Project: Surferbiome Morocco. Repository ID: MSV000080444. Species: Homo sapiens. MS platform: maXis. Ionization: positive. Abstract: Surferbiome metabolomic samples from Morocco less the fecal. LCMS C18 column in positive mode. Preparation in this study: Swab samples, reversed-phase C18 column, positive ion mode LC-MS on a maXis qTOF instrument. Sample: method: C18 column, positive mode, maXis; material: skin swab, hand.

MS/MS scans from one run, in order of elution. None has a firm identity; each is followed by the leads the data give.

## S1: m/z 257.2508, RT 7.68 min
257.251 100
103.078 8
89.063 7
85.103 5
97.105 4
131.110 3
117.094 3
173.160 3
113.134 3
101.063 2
Ion formula probably C16H33O2+.

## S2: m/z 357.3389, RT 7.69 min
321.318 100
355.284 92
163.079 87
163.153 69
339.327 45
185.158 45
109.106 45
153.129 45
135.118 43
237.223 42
Ion formula probably C22H45O3+. Much of the strong signal is not assigned to this ion.

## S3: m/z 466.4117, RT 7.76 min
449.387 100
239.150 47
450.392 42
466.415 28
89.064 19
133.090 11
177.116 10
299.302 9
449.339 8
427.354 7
Ion C25H56NO6+, likely [M+NH4]+ of C25H52O6; structure open. This scan alone may not settle the call. (p = 0.71).
Assigned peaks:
- 239.150: C10H23O6+
- 449.387: C25H53O6+ (loss of NH3)
- 466.415: precursor
Structure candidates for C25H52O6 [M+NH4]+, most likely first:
- 0.30 CCCCCCCCCCCCCCCOCCOCCOCCOCCOCCO
- 0.03 CC(C)CCCC(C)CCCC(C)CCOCCOCCOCCOCCOCCO
- 0.67 other

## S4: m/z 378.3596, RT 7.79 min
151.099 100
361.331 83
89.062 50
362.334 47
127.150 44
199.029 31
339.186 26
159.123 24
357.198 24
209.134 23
The ion is C21H48NO4+. This scan alone may not settle the call. Much of the strong signal is not assigned to this ion.

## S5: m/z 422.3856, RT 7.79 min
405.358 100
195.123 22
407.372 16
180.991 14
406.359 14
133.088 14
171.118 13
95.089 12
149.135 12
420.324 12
Tentatively 2-[2-[2-(2-pentadecoxyethoxy)ethoxy]ethoxy]ethanol, CCCCCCCCCCCCCCCOCCOCCOCCOCCO or a related isomer (C23H48O5, [M+NH4]+). This scan alone may not settle the call. (p = 0.55).
Assigned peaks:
- 149.135: C11H17+
- 195.123: C8H19O5+
- 405.358: C23H49O5+ (loss of NH3)
Structure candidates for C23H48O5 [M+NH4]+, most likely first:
- 0.55 2-[2-[2-(2-pentadecoxyethoxy)ethoxy]ethoxy]ethanol, CCCCCCCCCCCCCCCOCCOCCOCCOCCO
- 0.45 other

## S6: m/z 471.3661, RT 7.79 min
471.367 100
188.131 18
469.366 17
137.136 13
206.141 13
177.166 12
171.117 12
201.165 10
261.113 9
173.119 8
Ion formula probably C25H52NaO6+. This ion alone may not settle the call.

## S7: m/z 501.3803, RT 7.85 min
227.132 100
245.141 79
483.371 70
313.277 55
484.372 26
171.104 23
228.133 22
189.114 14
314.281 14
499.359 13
Ion formula probably C28H53O7+.
Assigned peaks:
- 171.104: C9H15O3+
- 189.114: C9H17O4+
- 227.132: C12H19O4+
- 245.141: C12H21O5+
- 313.277: C19H37O3+
- 483.371: C28H51O6+ (loss of H2O)

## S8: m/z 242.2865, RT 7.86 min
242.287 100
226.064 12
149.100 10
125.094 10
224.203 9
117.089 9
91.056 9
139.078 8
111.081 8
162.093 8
Ion formula probably C16H36N+. This scan alone may not settle the call.
